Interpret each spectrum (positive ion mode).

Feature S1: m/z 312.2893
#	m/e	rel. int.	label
1	95.085	37
2	109.101	33
3	270.278	35
4	284.294	1000	C18H38NO+ (loss of CO)
5	312.289	240	precursor
C19H38NO2+; most likely C19H37NO2 as [M+H]+. No structure assigned. tR 17.5 min.
Ranked candidates for C19H37NO2 [M+H]+: N-formyloctadecanamide, CCCCCCCCCCCCCCCCCC(=O)NC=O 12%; none of these 88%

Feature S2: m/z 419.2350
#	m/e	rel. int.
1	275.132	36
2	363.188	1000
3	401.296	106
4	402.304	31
Ion formula probably C24H36O4P+. This scan alone may not settle the call. tR 17.6 min.

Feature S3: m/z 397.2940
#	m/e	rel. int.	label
1	109.101	272	C8H13+
2	121.064	1000	C8H9O+
3	133.086	387
4	151.148	110	C11H19+
5	165.090	744	C10H13O2+
6	209.116	201	C12H17O3+
7	247.205	172	C17H27O+
8	271.153	383	C14H23O5+
9	291.231	149	C19H31O2+
10	397.292	128	precursor
[M+H]+ of C23H40O5; a weak lead is nonoxynol 4, CCCCCCCCCc1ccc(OCCOCCOCCOCCO)cc1 or something close to it. tR 17.5 min.
Ranked candidates for C23H40O5 [M+H]+: nonoxynol 4, CCCCCCCCCc1ccc(OCCOCCOCCOCCO)cc1 5%; CCCCCCC(C)(C)c1ccc(OCCOCCOCCOCCO)cc1 5%; none of these 90%

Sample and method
Species: Homo sapiens
Mass spectrometer: LTQ Orbitrap Velos
Time: 12 h
Material: primary lung fibroblasts
Treatment: mock infection (control)
Method: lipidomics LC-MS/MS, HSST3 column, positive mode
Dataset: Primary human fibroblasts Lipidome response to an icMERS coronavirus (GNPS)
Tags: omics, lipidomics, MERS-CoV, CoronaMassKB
